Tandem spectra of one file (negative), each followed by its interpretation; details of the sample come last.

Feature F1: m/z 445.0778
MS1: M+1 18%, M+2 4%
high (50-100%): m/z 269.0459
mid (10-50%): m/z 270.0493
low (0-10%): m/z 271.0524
Precursor loses C6H8O6 to 269.0459. Likely formula C21H18O11 ([M-H]-, ion C21H17O11-). It comes off at 160 s. Collision energy 15.
Candidates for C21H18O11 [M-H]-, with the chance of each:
baicalin, O=C(O)C1OC(Oc2cc3oc(-c4ccccc4)cc(=O)c3c(O)c2O)C(O)C(O)C1O 0.15
apigenin-7-O-glucuronide, O=C(O)C1OC(Oc2cc(O)c3c(=O)cc(-c4ccc(O)cc4)oc3c2)C(O)C(O)C1O 0.08
O=C(O)C1OC(Oc2ccc(-c3coc4cc(O)cc(O)c4c3=O)cc2)C(O)C(O)C1O 0.07
O=C(O)C1OC(Oc2cc(O)c3c(=O)c(-c4ccc(O)cc4)coc3c2)C(O)C(O)C1O 0.03
none of these 0.67

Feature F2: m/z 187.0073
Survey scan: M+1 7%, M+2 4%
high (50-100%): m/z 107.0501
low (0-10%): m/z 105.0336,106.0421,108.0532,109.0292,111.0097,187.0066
Precursor loses SO3 to 107.0501. Likely p-Cresol sulfate, Cc1ccc(OS(=O)(=O)O)cc1 (C7H8O4S, [M-H]-). It comes off at 164 s. Collision energy 15.
Candidates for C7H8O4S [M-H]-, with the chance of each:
p-Cresol sulfate, Cc1ccc(OS(=O)(=O)O)cc1 0.84
none of these 0.16

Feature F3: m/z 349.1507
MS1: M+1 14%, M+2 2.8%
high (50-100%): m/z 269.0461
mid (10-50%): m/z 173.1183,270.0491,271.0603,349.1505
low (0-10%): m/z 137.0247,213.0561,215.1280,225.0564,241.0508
Precursor loses C6H8O6 to 173.1183. Formula candidates: C16H21N4O5- (68% of fragment height). It comes off at 178 s. Collision energy 15.

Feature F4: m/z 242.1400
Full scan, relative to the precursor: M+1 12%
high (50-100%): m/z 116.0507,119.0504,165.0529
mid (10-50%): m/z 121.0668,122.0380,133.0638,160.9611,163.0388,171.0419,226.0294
Best ion formula, uncertain: C12H20NO4-. Much of the strong signal is not assigned to this ion. It comes off at 178 s. Collision energy 15.

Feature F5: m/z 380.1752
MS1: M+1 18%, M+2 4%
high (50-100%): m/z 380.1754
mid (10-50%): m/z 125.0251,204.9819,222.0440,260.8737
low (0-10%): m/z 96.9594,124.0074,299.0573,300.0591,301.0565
Formula candidates: C16H30NO7S- (46% of fragment height). It comes off at 183 s. Collision energy 15.

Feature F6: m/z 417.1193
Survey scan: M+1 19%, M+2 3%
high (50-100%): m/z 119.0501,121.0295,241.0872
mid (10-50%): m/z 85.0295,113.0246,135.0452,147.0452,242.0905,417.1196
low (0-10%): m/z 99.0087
Precursor loses C6H8O6 to 241.0872. [M-H]- of C21H22O9; a weak lead is Equol 7-O-glucuronide, O=C(O)C1OC(Oc2ccc3c(c2)OCC(c2ccc(O)cc2)C3)C(O)C(O)C1O or something close to it. It comes off at 189 s. Collision energy 15.

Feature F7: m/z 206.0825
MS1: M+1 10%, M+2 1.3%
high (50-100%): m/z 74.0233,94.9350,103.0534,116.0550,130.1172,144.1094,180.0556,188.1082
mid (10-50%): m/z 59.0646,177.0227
Best ion formula, uncertain: C11H12NO3-. This scan alone may not settle the call. Much of the strong signal is not assigned to this ion. It comes off at 193 s. Collision energy 15.

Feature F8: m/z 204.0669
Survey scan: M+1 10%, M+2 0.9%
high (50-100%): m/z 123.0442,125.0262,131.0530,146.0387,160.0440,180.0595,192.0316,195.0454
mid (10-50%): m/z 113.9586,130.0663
Precursor loses C2H2O3 to 130.0663. The ion is C11H10NO3-. This scan alone may not settle the call. Much of the strong signal is not assigned to this ion. It comes off at 208 s. Collision energy 15.

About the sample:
Mass spectrometer: Waters SYNAPT G2-S
